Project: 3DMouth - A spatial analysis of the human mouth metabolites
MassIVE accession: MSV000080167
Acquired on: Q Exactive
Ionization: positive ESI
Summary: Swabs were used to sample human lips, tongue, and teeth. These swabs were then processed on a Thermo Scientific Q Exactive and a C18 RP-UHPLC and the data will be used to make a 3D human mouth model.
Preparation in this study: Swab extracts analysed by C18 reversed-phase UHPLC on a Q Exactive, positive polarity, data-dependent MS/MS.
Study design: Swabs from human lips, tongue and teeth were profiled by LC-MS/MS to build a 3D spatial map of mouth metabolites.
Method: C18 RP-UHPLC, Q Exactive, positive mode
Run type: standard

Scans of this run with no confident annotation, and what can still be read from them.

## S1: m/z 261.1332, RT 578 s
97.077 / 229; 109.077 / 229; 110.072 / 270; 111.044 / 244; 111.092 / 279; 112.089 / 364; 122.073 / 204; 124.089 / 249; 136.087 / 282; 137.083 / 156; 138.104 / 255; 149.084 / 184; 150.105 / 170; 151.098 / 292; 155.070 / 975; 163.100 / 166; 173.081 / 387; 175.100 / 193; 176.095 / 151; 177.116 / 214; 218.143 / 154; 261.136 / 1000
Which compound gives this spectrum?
Low-mass fragments fit 109.077 C6H9N2+, 97.077 C5H9N2+. Formula: undetermined. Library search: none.

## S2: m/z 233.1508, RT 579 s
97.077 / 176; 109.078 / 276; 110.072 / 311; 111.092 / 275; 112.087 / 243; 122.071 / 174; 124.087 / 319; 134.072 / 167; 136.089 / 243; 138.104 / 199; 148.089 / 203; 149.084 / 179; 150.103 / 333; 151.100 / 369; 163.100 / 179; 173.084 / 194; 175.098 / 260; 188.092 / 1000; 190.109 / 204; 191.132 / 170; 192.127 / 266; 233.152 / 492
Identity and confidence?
Ion formula C11H17N6+; adduct and structure open. Another ion of the same compound would help confirm this.
Fragment ions: 97.077 C5H9N2+ | 109.078 C6H9N2+ | 110.072 C5H8N3+ | 111.092 C6H11N2+ | 112.087 C5H10N3+ | 122.071 C6H8N3+ | 124.087 C6H10N3+ | 134.072 C7H8N3+ (loss of C4H9N3) | 136.089 C7H10N3+ (loss of C4H7N3) | 138.104 C7H12N3+ (loss of C4H5N3) | 148.089 C8H10N3+ (loss of C3H7N3) | 149.084 C7H9N4+ (loss of C4H8N2) | 150.103 C8H12N3+ (loss of C3H5N3) | 151.100 C7H11N4+ (loss of C4H6N2) | 163.100 C8H11N4+ (loss of C3H6N2) | 173.084 C9H9N4+ (loss of C2H8N2) | 175.098 C9H11N4+ (loss of C2H6N2) | 190.109 C9H12N5+ (loss of C2H5N) | 233.152 precursor

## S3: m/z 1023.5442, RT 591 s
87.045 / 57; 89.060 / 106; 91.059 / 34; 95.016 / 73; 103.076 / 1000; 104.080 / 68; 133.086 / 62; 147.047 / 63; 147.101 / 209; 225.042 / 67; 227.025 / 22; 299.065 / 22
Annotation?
Low-mass fragments fit 89.060 C4H9O2+, 87.045 C4H7O2+. Formula: undetermined. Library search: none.

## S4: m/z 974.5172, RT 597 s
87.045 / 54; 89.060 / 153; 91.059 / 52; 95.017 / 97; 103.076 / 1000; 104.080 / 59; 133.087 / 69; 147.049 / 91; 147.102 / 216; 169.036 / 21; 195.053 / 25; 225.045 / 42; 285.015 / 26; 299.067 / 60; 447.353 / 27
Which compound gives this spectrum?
Low-mass fragments fit 89.060 C4H9O2+, 87.045 C4H7O2+. Formula: undetermined. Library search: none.

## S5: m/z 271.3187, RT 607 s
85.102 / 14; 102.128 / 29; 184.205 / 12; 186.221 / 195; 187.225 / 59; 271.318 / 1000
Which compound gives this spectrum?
Ion formula C18H40N+; adduct and structure open. Likely class: Organonitrogen compounds. What was isolated is the M+1 isotope of that ion.

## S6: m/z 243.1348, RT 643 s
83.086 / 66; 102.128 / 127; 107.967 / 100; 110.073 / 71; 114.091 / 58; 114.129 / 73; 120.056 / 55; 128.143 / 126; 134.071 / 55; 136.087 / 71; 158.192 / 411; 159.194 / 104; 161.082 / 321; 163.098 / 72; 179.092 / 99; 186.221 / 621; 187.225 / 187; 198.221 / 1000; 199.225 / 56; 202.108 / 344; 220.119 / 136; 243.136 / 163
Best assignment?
Ion formula probably C12H15N6+. Another ion of the same compound would help confirm this.

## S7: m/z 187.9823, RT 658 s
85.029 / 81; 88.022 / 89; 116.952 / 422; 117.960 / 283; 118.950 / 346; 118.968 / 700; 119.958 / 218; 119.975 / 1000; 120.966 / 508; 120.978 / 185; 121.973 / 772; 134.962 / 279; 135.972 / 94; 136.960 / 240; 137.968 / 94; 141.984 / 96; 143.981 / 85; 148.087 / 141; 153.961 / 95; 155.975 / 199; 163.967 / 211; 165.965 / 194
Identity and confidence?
Likely inorganic or metal-containing ion.
